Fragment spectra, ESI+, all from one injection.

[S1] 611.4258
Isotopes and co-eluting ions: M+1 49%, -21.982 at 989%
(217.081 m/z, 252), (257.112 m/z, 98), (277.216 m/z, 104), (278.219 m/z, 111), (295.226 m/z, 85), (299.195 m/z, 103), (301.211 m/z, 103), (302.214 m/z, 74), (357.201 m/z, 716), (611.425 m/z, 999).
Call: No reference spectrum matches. No formula scored well. Eluted at 3.8 min. Energy setting: 35.

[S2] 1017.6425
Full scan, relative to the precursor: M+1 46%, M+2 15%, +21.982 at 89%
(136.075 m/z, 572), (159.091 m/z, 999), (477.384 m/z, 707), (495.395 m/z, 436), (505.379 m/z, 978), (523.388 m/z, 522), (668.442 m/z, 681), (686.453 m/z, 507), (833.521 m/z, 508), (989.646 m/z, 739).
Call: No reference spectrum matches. No formula scored well. Losses from the precursor: CO to 989.646. Low-mass fragments fit 159.091 C10H11N2+, 136.075 C8H10NO+. Commonly read as 159.091 (tryptophan immonium), 136.075 (tyrosine immonium), though other structures fit. Eluted at 4.0 min. Energy setting: 35.

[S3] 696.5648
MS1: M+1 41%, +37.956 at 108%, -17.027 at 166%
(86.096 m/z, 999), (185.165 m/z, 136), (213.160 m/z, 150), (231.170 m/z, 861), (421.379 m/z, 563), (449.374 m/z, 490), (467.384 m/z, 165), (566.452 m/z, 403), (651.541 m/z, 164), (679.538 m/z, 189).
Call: C38H74N5O6+; most likely C38H70N4O6 as [M+NH4]+. No structure assigned. Eluted at 4.1 min. Energy setting: 35.
Peak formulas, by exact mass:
  679.538 C38H71N4O6+ loss of NH3
  651.541 C37H71N4O5+ loss of CH3NO
  566.452 C32H60N3O5+ loss of C6H14N2O
  467.384 C27H51N2O4+
  449.374 C27H49N2O3+
  421.379 C26H49N2O2+
  231.170 C11H23N2O3+
  213.160 C11H21N2O2+
  185.165 C10H21N2O+
  86.096 C5H12N+

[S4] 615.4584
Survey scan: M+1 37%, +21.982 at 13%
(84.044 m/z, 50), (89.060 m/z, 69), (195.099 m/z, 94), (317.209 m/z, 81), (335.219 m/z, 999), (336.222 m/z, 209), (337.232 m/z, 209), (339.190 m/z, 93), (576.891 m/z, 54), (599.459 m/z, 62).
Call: C36H64NaO6+; most likely C36H64O6 as [M+Na]+. No structure assigned. A better scan would help confirm this. Eluted at 3.9 min. Energy setting: 35.
Peak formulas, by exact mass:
  335.219 C18H32NaO4+
  317.209 C18H30NaO3+
  195.099 C9H16NaO3+

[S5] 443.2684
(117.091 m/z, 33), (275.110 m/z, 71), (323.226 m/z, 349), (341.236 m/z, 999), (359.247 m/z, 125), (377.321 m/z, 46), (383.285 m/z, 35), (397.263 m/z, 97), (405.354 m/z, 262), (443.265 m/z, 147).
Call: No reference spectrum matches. Candidate ion formulas, none certain: C21H39N4O4S+ (score 0.21, explains 71%). The spectrum may be mixed. Eluted at 3.8 min. Energy setting: 35.

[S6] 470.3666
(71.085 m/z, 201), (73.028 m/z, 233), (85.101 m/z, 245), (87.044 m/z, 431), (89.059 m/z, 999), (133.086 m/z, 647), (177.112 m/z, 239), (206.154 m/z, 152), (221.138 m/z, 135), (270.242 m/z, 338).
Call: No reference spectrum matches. No formula scored well. Low-mass fragments fit 89.059 C4H9O2+, 87.044 C4H7O2+, 85.101 C6H13+, 73.028 C3H5O2+, 71.085 C5H11+. Commonly read as 89.059 (polyethylene glycol unit), though other structures fit. The spectrum may be mixed. Eluted at 4.3 min. Energy setting: 35.

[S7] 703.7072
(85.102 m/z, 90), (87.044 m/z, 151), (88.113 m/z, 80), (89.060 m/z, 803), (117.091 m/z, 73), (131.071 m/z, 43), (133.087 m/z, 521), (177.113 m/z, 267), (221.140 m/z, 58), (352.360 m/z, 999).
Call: Best ion formula, uncertain: C46H91N2O2+. This ion alone may not settle the call. The spectrum may be mixed. Eluted at 4.1 min. Energy setting: 35.

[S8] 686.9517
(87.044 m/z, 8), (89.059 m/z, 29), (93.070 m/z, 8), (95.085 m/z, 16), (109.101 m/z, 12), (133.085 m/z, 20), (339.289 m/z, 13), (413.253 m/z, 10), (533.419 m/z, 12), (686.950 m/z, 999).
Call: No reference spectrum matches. No formula scored well. Low-mass fragments fit 109.101 C8H13+, 95.085 C7H11+, 93.070 C7H9+, 89.059 C4H9O2+, 87.044 C4H7O2+. Commonly read as 89.059 (polyethylene glycol unit), though other structures fit. The spectrum may be mixed. Eluted at 3.8 min. Energy setting: 35.

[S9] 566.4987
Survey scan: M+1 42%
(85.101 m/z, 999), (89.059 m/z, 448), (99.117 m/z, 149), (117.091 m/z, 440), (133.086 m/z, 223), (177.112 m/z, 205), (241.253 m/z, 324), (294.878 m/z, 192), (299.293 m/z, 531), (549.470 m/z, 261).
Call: C31H68NO7+; most likely C31H64O7 as [M+NH4]+. No structure assigned. Eluted at 4.2 min. Energy setting: 35.
Peak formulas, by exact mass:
  549.470 C31H65O7+ loss of NH3
  299.293 C19H39O2+
  241.253 C16H33O+
  117.091 C6H13O2+
  99.117 C7H15+
  85.101 C6H13+
Ranked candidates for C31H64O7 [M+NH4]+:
  0.18 CCCCCCCCCCCCCOCC(C)OCC(C)OCC(C)OCC(C)OCC(C)OCC(C)O (in silico)
  0.82 other

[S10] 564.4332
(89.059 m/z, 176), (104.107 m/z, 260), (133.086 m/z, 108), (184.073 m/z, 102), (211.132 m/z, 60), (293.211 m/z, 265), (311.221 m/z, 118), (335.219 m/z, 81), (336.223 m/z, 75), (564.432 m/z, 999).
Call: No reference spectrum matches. No formula scored well. Low-mass fragments fit 104.107 C5H14NO+, 89.059 C4H9O2+. Commonly read as 104.107 (choline), 89.059 (polyethylene glycol unit), though other structures fit. The spectrum may be mixed. Eluted at 3.8 min. Energy setting: 35.

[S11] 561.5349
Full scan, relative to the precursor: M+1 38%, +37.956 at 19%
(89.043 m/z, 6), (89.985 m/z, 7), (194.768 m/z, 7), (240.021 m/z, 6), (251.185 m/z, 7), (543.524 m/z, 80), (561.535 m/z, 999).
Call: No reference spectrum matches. Candidate ion formulas, none certain: C36H69N2O2+ (score 0.93, explains 53%). The first would be C36H68N2O2 as [M+H]+. Losses from the precursor: H2O to 543.524. Eluted at 4.0 min. Energy setting: 35.

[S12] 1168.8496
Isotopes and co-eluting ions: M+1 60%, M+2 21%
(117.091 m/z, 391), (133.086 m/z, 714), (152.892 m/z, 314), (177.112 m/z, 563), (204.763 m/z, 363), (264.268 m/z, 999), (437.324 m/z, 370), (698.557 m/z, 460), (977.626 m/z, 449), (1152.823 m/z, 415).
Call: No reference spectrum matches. No formula scored well. Low-mass fragments fit 117.091 C6H13O2+. Eluted at 4.4 min. Energy setting: 35.

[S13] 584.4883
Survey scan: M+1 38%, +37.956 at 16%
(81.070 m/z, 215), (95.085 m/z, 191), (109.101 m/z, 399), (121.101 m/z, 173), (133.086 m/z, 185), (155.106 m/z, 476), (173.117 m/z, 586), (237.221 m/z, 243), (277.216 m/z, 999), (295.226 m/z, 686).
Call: Best ion formula, uncertain: C34H66NO6+. Eluted at 3.8 min. Energy setting: 35.
Peak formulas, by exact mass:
  295.226 C18H31O3+
  277.216 C18H29O2+
  237.221 C16H29O+
  173.117 C9H17O3+
  155.106 C9H15O2+
  121.101 C9H13+
  109.101 C8H13+
  95.085 C7H11+
  81.070 C6H9+

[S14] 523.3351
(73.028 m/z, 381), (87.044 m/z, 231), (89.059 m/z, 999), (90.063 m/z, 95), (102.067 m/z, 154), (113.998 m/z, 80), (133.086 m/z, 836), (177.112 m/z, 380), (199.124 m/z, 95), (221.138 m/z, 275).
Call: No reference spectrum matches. No formula scored well. Low-mass fragments fit 89.059 C4H9O2+, 87.044 C4H7O2+, 73.028 C3H5O2+. Commonly read as 89.059 (polyethylene glycol unit), though other structures fit. The spectrum may be mixed. Eluted at 4.5 min. Energy setting: 35.

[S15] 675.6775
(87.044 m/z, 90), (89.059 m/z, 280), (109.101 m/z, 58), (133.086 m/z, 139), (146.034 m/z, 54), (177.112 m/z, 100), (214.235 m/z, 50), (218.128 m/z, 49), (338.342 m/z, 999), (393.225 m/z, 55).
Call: The ion at 338.342 would be the monomer if this is a proton-bound dimer. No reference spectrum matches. No formula scored well. Low-mass fragments fit 109.101 C8H13+, 89.059 C4H9O2+, 87.044 C4H7O2+. Commonly read as 89.059 (polyethylene glycol unit), though other structures fit. The spectrum may be mixed. Eluted at 3.8 min. Energy setting: 35.

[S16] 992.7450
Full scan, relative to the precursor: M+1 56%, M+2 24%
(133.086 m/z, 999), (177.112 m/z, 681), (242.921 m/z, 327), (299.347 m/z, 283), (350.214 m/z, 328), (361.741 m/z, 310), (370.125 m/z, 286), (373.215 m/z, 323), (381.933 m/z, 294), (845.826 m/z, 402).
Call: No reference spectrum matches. No formula scored well. Eluted at 4.6 min. Energy setting: 35.

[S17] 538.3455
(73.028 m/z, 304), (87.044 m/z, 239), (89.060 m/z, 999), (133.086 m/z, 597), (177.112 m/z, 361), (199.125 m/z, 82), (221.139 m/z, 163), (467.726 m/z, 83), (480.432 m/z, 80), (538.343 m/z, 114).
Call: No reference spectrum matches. No formula scored well. Low-mass fragments fit 89.060 C4H9O2+, 87.044 C4H7O2+, 73.028 C3H5O2+. Commonly read as 89.060 (polyethylene glycol unit), though other structures fit. The spectrum may be mixed. Eluted at 4.5 min. Energy setting: 35.

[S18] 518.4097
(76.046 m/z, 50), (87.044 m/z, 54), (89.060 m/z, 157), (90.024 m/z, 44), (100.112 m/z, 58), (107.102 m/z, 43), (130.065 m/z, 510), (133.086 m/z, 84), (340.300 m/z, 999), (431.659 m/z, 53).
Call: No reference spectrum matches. No formula scored well. Low-mass fragments fit 130.065 C9H8N+, 100.112 C6H14N+, 89.060 C4H9O2+, 87.044 C4H7O2+. Commonly read as 130.065 (indole methylene), 89.060 (polyethylene glycol unit), though other structures fit. The spectrum may be mixed. Eluted at 4.5 min. Energy setting: 35.

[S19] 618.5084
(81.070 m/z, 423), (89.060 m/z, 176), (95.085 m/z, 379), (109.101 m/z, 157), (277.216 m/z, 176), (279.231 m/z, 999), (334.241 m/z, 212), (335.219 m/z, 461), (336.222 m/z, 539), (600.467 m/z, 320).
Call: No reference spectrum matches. No formula scored well. Low-mass fragments fit 109.101 C8H13+, 95.085 C7H11+, 89.060 C4H9O2+, 81.070 C6H9+. Commonly read as 89.060 (polyethylene glycol unit), though other structures fit. The spectrum may be mixed. Eluted at 4.1 min. Energy setting: 35.

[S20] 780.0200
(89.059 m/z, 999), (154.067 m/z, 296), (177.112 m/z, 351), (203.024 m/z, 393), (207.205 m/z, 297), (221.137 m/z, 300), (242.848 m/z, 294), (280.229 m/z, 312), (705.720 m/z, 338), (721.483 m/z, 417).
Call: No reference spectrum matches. No formula scored well. Low-mass fragments fit 89.059 C4H9O2+. Commonly read as 89.059 (polyethylene glycol unit), though other structures fit. The spectrum may be mixed. Eluted at 3.9 min. Energy setting: 35.

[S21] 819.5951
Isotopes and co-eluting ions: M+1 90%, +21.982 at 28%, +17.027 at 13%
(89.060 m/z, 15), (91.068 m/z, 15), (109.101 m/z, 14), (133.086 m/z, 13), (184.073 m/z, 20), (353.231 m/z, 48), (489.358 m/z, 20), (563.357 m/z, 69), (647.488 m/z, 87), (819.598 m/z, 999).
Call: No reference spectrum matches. No formula scored well. Low-mass fragments fit 109.101 C8H13+, 89.060 C4H9O2+. Commonly read as 89.060 (polyethylene glycol unit), though other structures fit. Eluted at 3.8 min. Energy setting: 35.

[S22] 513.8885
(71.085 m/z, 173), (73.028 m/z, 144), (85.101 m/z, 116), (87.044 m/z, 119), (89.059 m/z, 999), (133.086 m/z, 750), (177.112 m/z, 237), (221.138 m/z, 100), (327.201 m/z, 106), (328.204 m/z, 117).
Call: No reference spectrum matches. No formula scored well. Low-mass fragments fit 89.059 C4H9O2+, 87.044 C4H7O2+, 85.101 C6H13+, 73.028 C3H5O2+, 71.085 C5H11+. Commonly read as 89.059 (polyethylene glycol unit), though other structures fit. The spectrum may be mixed. Eluted at 4.2 min. Energy setting: 35.

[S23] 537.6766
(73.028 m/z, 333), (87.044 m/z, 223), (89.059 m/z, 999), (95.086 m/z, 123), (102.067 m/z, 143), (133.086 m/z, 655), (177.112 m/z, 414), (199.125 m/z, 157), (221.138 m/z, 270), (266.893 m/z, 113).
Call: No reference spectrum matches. No formula scored well. Low-mass fragments fit 95.086 C7H11+, 89.059 C4H9O2+, 87.044 C4H7O2+, 73.028 C3H5O2+. Commonly read as 89.059 (polyethylene glycol unit), though other structures fit. The spectrum may be mixed. Eluted at 4.5 min. Energy setting: 35.

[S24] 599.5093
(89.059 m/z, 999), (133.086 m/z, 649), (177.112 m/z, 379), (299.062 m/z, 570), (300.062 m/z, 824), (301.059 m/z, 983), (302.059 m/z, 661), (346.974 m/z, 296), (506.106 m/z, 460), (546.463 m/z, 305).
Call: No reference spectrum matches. No formula scored well. Low-mass fragments fit 89.059 C4H9O2+. Commonly read as 89.059 (polyethylene glycol unit), though other structures fit. Eluted at 4.3 min. Energy setting: 35.

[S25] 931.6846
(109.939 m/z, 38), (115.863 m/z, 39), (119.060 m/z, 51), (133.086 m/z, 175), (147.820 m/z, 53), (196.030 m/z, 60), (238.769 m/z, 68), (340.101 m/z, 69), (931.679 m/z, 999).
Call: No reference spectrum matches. No formula scored well. Low-mass fragments fit 119.060 C7H7N2+. Eluted at 4.1 min. Energy setting: 35.

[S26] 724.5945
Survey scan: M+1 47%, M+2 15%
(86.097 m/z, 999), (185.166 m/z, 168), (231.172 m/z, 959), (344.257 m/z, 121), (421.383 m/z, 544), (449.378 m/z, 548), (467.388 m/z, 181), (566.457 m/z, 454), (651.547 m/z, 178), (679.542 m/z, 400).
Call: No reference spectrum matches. No formula scored well. Low-mass fragments fit 86.097 C5H12N+. Commonly read as 86.097 (leucine or isoleucine immonium), though other structures fit. Eluted at 4.1 min. Energy setting: 35.

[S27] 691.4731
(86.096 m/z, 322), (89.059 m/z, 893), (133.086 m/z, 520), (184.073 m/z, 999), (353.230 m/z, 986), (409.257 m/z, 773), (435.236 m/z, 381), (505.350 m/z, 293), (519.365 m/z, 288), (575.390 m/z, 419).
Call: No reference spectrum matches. No formula scored well. Low-mass fragments fit 89.059 C4H9O2+, 86.096 C5H12N+. Commonly read as 89.059 (polyethylene glycol unit), though other structures fit. The spectrum may be mixed. Eluted at 3.8 min. Energy setting: 35.

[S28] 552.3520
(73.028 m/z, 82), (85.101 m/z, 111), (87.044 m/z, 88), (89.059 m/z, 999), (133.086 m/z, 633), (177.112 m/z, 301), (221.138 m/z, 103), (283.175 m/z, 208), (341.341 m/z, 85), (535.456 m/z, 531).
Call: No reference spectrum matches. No formula scored well. Low-mass fragments fit 89.059 C4H9O2+, 87.044 C4H7O2+, 85.101 C6H13+, 73.028 C3H5O2+. Commonly read as 89.059 (polyethylene glycol unit), though other structures fit. The spectrum may be mixed. Eluted at 4.3 min. Energy setting: 35.

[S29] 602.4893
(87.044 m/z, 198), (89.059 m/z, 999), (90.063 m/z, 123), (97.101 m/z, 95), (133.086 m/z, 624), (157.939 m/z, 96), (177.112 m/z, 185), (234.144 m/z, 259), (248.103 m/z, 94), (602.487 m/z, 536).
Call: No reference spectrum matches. No formula scored well. Low-mass fragments fit 97.101 C7H13+, 89.059 C4H9O2+, 87.044 C4H7O2+. Commonly read as 89.059 (polyethylene glycol unit), though other structures fit. Eluted at 4.2 min. Energy setting: 35.

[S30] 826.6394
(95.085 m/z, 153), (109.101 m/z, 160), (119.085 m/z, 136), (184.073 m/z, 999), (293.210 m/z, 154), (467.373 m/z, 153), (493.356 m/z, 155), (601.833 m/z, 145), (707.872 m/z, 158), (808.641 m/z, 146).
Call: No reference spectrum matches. No formula scored well. Low-mass fragments fit 119.085 C9H11+, 109.101 C8H13+, 95.085 C7H11+. The spectrum may be mixed. Eluted at 4.0 min. Energy setting: 35.

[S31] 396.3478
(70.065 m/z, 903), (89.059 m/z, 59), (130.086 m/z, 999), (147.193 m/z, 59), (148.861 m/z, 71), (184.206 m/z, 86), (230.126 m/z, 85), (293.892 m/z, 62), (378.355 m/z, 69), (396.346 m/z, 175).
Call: Best ion formula, uncertain: C24H46NO3+. A better scan would help confirm this. Eluted at 4.2 min. Energy setting: 35.
Peak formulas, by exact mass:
  396.346 C24H46NO3+ precursor
  184.206 C12H26N+
  130.086 C6H12NO2+
  70.065 C4H8N+
Ranked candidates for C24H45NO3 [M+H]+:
  0.10 CCCCCCCCCCCCCCOC(=O)C1CCCN1C(=O)CCCC
  0.90 other

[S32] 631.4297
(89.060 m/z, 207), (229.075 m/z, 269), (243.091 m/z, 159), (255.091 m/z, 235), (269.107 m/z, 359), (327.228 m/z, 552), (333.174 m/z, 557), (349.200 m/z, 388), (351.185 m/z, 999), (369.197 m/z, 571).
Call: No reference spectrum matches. No formula scored well. Low-mass fragments fit 89.060 C4H9O2+. Commonly read as 89.060 (polyethylene glycol unit), though other structures fit. Eluted at 3.9 min. Energy setting: 35.

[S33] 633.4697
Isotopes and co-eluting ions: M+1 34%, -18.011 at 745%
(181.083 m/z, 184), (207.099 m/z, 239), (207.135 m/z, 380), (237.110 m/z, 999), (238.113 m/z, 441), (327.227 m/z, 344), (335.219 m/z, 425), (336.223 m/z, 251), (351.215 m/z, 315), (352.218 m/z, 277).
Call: Best ion formula, uncertain: C36H66NaO7+. Eluted at 3.8 min. Energy setting: 35.
Peak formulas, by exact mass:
  335.219 C18H32NaO4+
  237.110 C11H18NaO4+
  207.135 C11H20NaO2+
  207.099 C10H16NaO3+
  181.083 C8H14NaO3+
Ranked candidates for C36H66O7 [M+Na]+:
  0.11 CCCCCC=CCC(O)C(O)CCCCCCCC(=O)OOC(=O)CCCCCCCC=CCC(O)CCCCCC (in silico)
  0.10 CCCCCCC(O)CC=CCCCCCCCC(=O)OOOC(=O)CCCCCCCC=CCC(O)CCCCCC
  0.79 other

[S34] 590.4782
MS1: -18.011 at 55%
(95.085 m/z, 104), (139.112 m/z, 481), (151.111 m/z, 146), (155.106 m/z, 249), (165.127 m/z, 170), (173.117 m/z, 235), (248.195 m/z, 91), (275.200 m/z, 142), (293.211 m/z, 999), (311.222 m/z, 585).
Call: Best ion formula, uncertain: C36H64NO5+. A better scan would help confirm this. Eluted at 4.3 min. Energy setting: 35.
Peak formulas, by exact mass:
  311.222 C18H31O4+
  293.211 C18H29O3+
  275.200 C18H27O2+
  173.117 C9H17O3+
  165.127 C11H17O+
  155.106 C9H15O2+
  151.111 C10H15O+
  139.112 C9H15O+
  95.085 C7H11+
Ranked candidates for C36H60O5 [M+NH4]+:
  0.34 Cc1c(C)c2c(c(C)c1OC(=O)CC(=O)OC(C)(C)C)CCC(C)(CCCC(C)CCCC(C)CCCC(C)C)O2
  0.66 other

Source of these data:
Acquired on: Obitrap ID-X Tribrid
This injection: run type: pooled QC; method: reversed-phase C18, positive ESI, lipidomics; material: Bone
Project: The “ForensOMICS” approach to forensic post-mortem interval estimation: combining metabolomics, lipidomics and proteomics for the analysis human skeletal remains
